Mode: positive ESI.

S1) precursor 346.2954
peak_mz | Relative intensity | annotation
71.049 | 22 | C4H7O+
95.085 | 15 | C7H11+
109.101 | 19 | C8H13+
113.096 | 33 | C7H13O+
121.101 | 19 | C9H13+
125.096 | 16 | C8H13O+
141.091 | 17 | C8H13O2+
145.101 | 15 | C11H13+
161.133 | 47 | C12H17+ (C7H23NO4 lost)
197.153 | 21 | 
229.195 | 29 | C17H25+ (C2H15NO4 lost)
247.206 | 18 | C17H27O+ (C2H13NO3 lost)
265.216 | 100 | C17H29O2+ (C2H11NO2 lost)
283.226 | 92 | C17H31O3+ (C2H9NO lost)
Which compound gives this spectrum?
Ion C19H40NO4+, likely [M+NH4]+ of C19H36O4; structure open. Confidence 0.85. It comes off at 175 s.

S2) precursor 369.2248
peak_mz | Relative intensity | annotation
80.948 | 5 | 
81.070 | 5 | C6H9+
101.060 | 23 | C5H9O2+
109.065 | 5 | C7H9O+
121.064 | 4 | 
121.101 | 6 | C9H13+
155.031 | 26 | C5H8NaO4+
179.105 | 7 | C9H16NaO2+ (C9H18O4 lost)
191.104 | 21 | C10H16NaO2+ (C8H18O4 lost)
193.084 | 4 | C9H14NaO3+ (C9H20O3 lost)
238.105 | 32 | 
323.146 | 8 | 
367.098 | 5 | 
369.227 | 100 | C18H34NaO6+ precursor
What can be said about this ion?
Composition C18H34NaO6+; not identified further. Another ion of the same compound would help confirm this. Confidence 0.98. It comes off at 179 s.

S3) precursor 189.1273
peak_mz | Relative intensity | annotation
55.055 | 38 | C4H7+ (C9H10O lost)
69.034 | 34 | C4H5O+ (C9H12 lost)
69.070 | 60 | C5H9+ (C8H8O lost)
81.070 | 42 | C6H9+ (C7H8O lost)
83.049 | 28 | C5H7O+ (C8H10 lost)
93.070 | 30 | C7H9+ (C6H8O lost)
97.101 | 34 | C7H13+ (C6H4O lost)
121.101 | 43 | C9H13+ (C4H4O lost)
139.112 | 69 | C9H15O+ (C4H2 lost)
147.117 | 33 | C11H15+ (C2H2O lost)
157.070 | 51 | 
171.117 | 34 | C13H15+ (H2O lost)
178.093 | 76 | 
189.128 | 100 | C13H17O+ precursor
Annotation?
Composition C13H17O+; not identified further. Confidence 0.99. It comes off at 180 s.

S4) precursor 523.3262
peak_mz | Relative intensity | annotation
81.070 | 36 | C6H9+
121.101 | 33 | C9H13+
159.117 | 42 | C12H15+
167.107 | 32 | C10H15O2+
181.101 | 42 | C14H13+
183.117 | 41 | C14H15+
185.133 | 100 | C14H17+
195.117 | 48 | C15H15+
203.143 | 59 | C14H19O+
211.148 | 39 | C16H19+
223.148 | 94 | C17H19+
227.143 | 36 | C16H19O+
229.159 | 48 | C16H21O+
253.158 | 40 | C18H21O+
What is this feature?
Ion formula probably C29H47O8+. Confidence 0.78. It comes off at 187 s.

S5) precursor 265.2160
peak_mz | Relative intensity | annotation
81.070 | 14 | C6H9+ (C11H20O2 lost)
85.065 | 12 | C5H9O+ (C12H20O lost)
87.045 | 14 | C4H7O2+ (C13H22 lost)
93.070 | 17 | C7H9+ (C10H20O2 lost)
95.085 | 19 | C7H11+ (C10H18O2 lost)
107.086 | 12 | C8H11+ (C9H18O2 lost)
109.102 | 13 | C8H13+ (C9H16O2 lost)
121.101 | 26 | C9H13+ (C8H16O2 lost)
133.102 | 12 | C10H13+ (C7H16O2 lost)
151.112 | 13 | C10H15O+ (C7H14O lost)
165.128 | 11 | C11H17O+ (C6H12O lost)
229.196 | 13 | C17H25+ (2 H2O lost)
247.205 | 17 | C17H27O+ (H2O lost)
265.216 | 100 | C17H29O2+ precursor
What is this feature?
Composition C17H29O2+; not identified further. A better scan would help confirm this. Confidence 0.96. It comes off at 191 s.

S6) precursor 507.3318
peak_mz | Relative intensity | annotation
159.117 | 26 | C12H15+
181.101 | 29 | C14H13+
183.117 | 21 | C14H15+
185.133 | 62 | C14H17+
195.117 | 51 | C15H15+
203.143 | 39 | C14H19O+
209.133 | 25 | C16H17+
211.148 | 19 | C16H19+
223.148 | 100 | C17H19+
227.144 | 27 | C16H19O+
229.159 | 19 | C16H21O+
235.148 | 26 | C18H19+
241.159 | 19 | C17H21O+
253.159 | 37 | C18H21O+
Annotation?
Ion C29H47O7+, likely [M+H]+ of C29H46O7; structure open. Confidence 0.82. It comes off at 192 s.

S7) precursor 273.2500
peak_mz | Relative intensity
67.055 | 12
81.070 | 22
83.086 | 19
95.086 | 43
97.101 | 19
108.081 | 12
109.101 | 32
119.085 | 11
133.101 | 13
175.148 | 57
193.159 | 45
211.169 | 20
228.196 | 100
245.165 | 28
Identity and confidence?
Fragments with one fitting formula: 67.055 C5H7+. It comes off at 196 s.

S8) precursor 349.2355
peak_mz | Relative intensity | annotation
57.034 | 3 | C3H5O+
69.071 | 3 | C5H9+
79.055 | 2 | C6H7+
81.070 | 3 | C6H9+
95.086 | 3 | C7H11+
107.086 | 3 | C8H11+
109.102 | 3 | C8H13+
113.060 | 14 | C6H9O2+
121.101 | 3 | C9H13+
133.102 | 2 | C10H13+
145.102 | 3 | C11H13+
331.190 | 3 | 
333.693 | 2 | 
349.237 | 100 | C21H33O4+ precursor
Annotation?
Ion formula probably C21H33O4+. A better scan would help confirm this. Confidence 0.64. It comes off at 206 s.

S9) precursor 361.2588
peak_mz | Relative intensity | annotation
81.070 | 20 | C6H9+
95.086 | 21 | C7H11+
99.044 | 10 | C5H7O2+
102.092 | 9 | 
107.086 | 18 | C8H11+
109.101 | 23 | C8H13+
119.085 | 11 | C9H11+
123.117 | 10 | C9H15+
127.039 | 100 | C6H7O3+
135.080 | 8 | C9H11O+
137.096 | 10 | C9H13O+
159.117 | 11 | C12H15+
275.199 | 8 | 
329.174 | 21 | 
What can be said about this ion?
Ion C19H37O6+, likely [M+H]+ of C19H36O6; structure open. A better scan would help confirm this. Confidence 0.91. It comes off at 208 s.

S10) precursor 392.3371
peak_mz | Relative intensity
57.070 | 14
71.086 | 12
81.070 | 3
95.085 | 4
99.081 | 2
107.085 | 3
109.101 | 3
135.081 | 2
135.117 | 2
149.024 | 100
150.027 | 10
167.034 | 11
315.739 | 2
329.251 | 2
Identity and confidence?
Fragments with one fitting formula: 71.086 C5H11+, 57.070 C4H9+. It comes off at 213 s.

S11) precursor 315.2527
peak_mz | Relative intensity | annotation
67.055 | 34 | C5H7+
69.070 | 21 | C5H9+
81.070 | 52 | C6H9+
83.086 | 14 | C6H11+
93.070 | 20 | C7H9+
95.086 | 57 | C7H11+
107.086 | 24 | C8H11+
109.101 | 44 | C8H13+
121.102 | 29 | C9H13+ (C9H22O4 lost)
123.117 | 26 | C9H15+ (C9H20O4 lost)
135.117 | 21 | C10H15+ (C8H20O4 lost)
145.102 | 14 | C11H13+ (C7H22O4 lost)
261.221 | 24 | C18H29O+ (3 H2O lost)
279.232 | 100 | C18H31O2+ (2 H2O lost)
Best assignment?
Tentatively the lipid FA 18:1;O2 (C18H34O4, [M+H]+). Confidence 0.53. It comes off at 223 s.

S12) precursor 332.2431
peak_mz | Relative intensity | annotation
81.070 | 94 | C6H9+
91.054 | 100 | C7H7+
95.086 | 87 | C7H11+
107.086 | 72 | C8H11+
109.101 | 91 | C8H13+
119.086 | 29 | C9H11+
121.101 | 40 | C9H13+
133.101 | 36 | C10H13+ (C7H21NO5 lost)
149.096 | 89 | C10H13O+ (C7H21NO4 lost)
201.164 | 33 | C15H21+ (C2H13NO5 lost)
219.175 | 29 | C15H23O+ (C2H11NO4 lost)
240.269 | 36 | 
251.200 | 38 | C16H27O2+ (CH7NO3 lost)
270.278 | 85 | 
Annotation?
Composition C17H34NO5+; not identified further. A better scan would help confirm this. Confidence 0.98. It comes off at 225 s.

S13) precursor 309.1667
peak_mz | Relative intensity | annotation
79.055 | 2 | C6H7+
80.948 | 3 | 
83.086 | 2 | C6H11+
95.086 | 6 | C7H11+
107.086 | 2 | C8H11+
109.101 | 5 | C8H13+
113.096 | 3 | C7H13O+ (C8H13NaO4 lost)
121.101 | 3 | C9H13+ (C6H13NaO5 lost)
135.117 | 3 | C10H15+ (C5H11NaO5 lost)
147.118 | 3 | C11H15+ (C4H11NaO5 lost)
197.079 | 36 | C8H14NaO4+ (C7H12O lost)
291.195 | 5 | 
291.229 | 2 | 
309.168 | 100 | C15H26NaO5+ precursor
What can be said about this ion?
Ion formula probably C15H26NaO5+. This spectrum alone may not be enough to confirm it. Confidence 0.54. It comes off at 226 s.

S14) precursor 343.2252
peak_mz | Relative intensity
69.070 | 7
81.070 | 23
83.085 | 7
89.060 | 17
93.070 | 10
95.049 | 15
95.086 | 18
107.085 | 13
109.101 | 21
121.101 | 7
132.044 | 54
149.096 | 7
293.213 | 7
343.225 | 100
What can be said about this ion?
Fragments with one fitting formula: 149.096 C10H13O+, 121.101 C9H13+, 109.101 C8H13+, 107.085 C8H11+, 95.086 C7H11+, 95.049 C6H7O+, 93.070 C7H9+, 89.060 C4H9O2+, 83.085 C6H11+, 81.070 C6H9+, 69.070 C5H9+. Possible markers: 89.060 (polyethylene glycol unit). It comes off at 227 s.

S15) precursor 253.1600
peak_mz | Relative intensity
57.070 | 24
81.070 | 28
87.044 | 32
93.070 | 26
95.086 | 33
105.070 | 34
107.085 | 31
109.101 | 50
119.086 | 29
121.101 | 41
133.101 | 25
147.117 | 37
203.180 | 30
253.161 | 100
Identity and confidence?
Fragments with one fitting formula: 147.117 C11H15+, 133.101 C10H13+, 121.101 C9H13+, 119.086 C9H11+, 109.101 C8H13+, 107.085 C8H11+, 105.070 C8H9+, 95.086 C7H11+, 93.070 C7H9+, 81.070 C6H9+, 57.070 C4H9+. It comes off at 230 s.

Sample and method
Source given for the study: environmental samples
Mass spectrometer: Q Exactive
Preparation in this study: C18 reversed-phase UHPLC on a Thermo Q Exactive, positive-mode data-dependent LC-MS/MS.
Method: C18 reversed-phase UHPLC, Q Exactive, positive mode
Dataset: EMP 500 Metabolomics
Tags: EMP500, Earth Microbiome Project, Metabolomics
